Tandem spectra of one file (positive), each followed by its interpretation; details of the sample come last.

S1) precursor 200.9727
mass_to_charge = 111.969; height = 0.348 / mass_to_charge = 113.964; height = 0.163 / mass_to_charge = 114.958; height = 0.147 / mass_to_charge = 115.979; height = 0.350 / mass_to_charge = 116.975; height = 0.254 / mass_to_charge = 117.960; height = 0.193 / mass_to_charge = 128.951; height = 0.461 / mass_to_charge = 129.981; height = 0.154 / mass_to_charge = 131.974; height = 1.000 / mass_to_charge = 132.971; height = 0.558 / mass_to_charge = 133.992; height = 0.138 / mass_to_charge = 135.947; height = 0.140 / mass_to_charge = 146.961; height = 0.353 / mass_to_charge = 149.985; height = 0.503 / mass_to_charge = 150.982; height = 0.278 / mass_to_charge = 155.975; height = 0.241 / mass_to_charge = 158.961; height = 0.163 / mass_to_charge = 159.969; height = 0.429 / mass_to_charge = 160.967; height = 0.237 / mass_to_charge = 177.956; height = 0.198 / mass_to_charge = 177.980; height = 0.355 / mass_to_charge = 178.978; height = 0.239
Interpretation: Reads as inorganic or metal-containing ion. RT = 7.8 min

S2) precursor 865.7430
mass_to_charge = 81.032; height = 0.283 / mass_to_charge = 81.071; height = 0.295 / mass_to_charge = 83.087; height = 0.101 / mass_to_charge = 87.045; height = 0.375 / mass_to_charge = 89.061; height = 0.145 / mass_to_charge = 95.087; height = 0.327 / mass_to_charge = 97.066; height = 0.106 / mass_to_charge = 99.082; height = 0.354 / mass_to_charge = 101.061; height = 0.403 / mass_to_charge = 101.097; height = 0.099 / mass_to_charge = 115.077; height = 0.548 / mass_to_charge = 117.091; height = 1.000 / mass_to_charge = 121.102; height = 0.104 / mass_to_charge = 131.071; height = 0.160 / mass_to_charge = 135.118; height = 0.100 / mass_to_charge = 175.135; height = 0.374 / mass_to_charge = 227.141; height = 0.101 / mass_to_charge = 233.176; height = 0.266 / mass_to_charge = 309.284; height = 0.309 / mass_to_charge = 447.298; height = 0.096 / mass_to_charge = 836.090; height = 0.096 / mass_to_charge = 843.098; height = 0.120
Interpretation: Low-mass fragments fit 131.071 C6H11O3+, 121.102 C9H13+, 117.091 C6H13O2+. RT = 7.6 min

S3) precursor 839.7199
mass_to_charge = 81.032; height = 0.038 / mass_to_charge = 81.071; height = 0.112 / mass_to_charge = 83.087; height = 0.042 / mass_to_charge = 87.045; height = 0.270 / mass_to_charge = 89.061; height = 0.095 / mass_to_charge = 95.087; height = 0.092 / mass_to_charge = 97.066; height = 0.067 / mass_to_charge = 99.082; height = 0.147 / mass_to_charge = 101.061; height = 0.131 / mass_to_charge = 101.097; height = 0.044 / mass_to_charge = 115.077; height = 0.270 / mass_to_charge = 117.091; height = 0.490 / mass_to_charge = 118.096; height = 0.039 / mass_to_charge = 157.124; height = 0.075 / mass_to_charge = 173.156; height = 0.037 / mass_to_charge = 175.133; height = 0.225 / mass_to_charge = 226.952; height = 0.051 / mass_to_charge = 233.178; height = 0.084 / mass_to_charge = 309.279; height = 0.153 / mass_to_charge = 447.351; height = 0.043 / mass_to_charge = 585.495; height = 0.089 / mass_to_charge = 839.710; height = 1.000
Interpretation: Low-mass fragments fit 117.091 C6H13O2+, 87.045 C4H7O2+. RT = 7.5 min

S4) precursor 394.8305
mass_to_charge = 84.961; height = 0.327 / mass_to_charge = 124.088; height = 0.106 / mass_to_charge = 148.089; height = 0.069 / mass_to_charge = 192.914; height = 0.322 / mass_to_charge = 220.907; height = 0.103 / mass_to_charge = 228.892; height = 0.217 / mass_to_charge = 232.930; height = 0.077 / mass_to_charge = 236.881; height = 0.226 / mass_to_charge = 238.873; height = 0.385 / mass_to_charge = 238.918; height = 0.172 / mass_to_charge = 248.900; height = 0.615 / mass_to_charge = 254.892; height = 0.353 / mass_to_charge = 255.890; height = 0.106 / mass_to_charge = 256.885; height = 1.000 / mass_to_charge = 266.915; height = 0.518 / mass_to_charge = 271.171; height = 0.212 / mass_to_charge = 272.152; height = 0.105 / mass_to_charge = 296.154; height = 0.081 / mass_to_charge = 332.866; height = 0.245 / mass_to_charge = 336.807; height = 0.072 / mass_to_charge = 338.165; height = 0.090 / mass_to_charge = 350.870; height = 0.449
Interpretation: Reads as inorganic or metal-containing ion. RT = 7.9 min

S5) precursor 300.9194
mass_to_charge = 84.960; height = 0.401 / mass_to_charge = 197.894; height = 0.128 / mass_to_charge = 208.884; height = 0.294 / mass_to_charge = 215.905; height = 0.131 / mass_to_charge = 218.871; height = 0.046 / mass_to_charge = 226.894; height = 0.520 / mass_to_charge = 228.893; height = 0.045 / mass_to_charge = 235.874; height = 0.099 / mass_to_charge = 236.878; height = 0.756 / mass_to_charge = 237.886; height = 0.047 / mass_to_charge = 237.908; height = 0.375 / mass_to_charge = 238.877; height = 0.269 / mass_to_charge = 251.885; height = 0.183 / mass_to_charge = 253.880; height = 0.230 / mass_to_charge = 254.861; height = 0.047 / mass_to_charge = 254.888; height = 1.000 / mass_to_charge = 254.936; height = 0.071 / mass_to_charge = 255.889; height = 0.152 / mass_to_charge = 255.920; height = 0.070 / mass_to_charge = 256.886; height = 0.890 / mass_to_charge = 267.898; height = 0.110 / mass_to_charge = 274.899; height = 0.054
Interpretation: Reads as inorganic or metal-containing ion. RT = 7.9 min

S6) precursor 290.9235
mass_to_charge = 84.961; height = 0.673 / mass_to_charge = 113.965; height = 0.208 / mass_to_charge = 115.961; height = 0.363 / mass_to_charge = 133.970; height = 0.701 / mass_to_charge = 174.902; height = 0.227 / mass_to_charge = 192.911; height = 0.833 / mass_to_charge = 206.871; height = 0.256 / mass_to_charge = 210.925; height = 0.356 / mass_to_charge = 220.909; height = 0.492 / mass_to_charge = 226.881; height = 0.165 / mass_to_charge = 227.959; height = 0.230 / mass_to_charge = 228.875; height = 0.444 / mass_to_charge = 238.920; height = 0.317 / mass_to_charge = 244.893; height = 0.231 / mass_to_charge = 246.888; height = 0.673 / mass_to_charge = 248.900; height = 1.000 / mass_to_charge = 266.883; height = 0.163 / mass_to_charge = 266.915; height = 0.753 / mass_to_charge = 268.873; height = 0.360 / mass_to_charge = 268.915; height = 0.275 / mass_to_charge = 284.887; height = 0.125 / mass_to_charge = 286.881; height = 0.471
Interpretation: Reads as inorganic or metal-containing ion. RT = 7.9 min

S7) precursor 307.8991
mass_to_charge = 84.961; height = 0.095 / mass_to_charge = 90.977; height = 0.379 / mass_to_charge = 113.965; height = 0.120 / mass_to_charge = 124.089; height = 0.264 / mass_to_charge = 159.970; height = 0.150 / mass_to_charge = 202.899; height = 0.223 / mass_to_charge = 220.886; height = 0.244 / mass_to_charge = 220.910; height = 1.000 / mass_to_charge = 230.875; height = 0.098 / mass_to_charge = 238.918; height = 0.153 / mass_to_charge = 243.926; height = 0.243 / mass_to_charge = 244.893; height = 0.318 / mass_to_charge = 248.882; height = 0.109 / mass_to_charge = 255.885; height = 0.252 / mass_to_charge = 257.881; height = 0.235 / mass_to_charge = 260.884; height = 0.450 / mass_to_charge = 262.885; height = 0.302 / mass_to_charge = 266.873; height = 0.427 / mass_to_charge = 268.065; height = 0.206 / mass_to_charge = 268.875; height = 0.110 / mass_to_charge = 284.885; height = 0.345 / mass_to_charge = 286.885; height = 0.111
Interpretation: Reads as inorganic or metal-containing ion. RT = 7.8 min

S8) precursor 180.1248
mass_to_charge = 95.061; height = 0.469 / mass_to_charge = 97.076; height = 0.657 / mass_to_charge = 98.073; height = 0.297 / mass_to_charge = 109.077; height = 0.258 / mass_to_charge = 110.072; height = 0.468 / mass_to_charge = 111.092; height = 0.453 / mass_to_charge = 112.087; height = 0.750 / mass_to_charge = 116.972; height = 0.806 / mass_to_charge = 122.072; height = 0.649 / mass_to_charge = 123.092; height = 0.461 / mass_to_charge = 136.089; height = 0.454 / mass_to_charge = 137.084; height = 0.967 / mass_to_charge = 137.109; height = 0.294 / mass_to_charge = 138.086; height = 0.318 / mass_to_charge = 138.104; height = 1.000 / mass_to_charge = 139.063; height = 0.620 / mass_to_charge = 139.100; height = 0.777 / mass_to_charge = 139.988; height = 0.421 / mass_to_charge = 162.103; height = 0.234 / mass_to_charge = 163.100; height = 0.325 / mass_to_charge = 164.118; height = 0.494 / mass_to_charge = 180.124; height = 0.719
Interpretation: Tentative composition C8H14N5+. Another ion of the same compound would help confirm this. Much of the strong signal is not assigned to this ion. RT = 7.5 min

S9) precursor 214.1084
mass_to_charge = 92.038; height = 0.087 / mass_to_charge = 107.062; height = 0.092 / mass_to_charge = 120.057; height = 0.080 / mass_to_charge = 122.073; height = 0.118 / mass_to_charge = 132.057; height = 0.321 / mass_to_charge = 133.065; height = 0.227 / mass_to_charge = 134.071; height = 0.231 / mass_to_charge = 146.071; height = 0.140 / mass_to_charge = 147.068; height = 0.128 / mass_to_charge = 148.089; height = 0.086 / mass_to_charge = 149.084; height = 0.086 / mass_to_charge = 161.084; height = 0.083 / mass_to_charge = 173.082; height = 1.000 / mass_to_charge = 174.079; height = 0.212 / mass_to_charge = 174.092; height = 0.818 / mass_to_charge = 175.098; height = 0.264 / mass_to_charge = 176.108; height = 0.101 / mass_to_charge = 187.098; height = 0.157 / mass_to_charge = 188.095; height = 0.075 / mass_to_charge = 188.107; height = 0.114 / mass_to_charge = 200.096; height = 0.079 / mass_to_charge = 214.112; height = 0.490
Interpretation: Tentative composition C11H12N5+. This spectrum alone may not be enough to confirm it. RT = 7.6 min

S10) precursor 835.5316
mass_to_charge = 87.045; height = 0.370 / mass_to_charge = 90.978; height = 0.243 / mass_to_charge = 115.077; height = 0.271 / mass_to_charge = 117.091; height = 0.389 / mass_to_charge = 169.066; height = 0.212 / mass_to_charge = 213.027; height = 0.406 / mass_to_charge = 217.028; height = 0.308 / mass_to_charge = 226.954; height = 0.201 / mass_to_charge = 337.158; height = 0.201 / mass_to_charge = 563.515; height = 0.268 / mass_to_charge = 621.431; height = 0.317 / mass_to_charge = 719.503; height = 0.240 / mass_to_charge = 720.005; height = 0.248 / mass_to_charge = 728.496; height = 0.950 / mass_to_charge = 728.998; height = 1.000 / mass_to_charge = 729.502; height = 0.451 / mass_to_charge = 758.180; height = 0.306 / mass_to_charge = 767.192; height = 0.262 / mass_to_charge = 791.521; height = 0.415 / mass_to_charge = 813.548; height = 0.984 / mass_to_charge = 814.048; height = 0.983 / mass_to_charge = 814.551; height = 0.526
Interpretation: Low-mass fragments fit 117.091 C6H13O2+. RT = 7.7 min

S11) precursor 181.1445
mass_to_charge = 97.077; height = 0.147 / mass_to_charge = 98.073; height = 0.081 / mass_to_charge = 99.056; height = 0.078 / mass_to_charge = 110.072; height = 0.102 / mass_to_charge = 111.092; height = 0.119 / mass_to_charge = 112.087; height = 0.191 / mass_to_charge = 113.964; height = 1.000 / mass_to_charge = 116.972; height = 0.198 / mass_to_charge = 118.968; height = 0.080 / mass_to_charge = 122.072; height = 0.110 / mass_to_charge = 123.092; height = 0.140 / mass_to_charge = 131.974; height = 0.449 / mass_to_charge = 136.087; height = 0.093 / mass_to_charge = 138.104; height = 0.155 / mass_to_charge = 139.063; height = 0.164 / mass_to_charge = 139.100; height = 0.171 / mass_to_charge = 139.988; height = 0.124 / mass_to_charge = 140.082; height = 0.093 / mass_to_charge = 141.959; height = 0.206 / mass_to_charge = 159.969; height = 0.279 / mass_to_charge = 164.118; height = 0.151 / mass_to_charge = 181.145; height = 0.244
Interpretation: Tentative composition C9H17N4+. This spectrum alone may not be enough to confirm it. Much of the strong signal is not assigned to this ion. RT = 7.4 min

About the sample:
Source given for the study: environmental samples
Mass spectrometer: Q Exactive
Preparation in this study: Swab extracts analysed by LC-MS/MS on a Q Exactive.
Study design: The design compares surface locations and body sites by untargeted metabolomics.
This injection: material: car surface swab; area: driver
Project: MS Human habitat Group 3
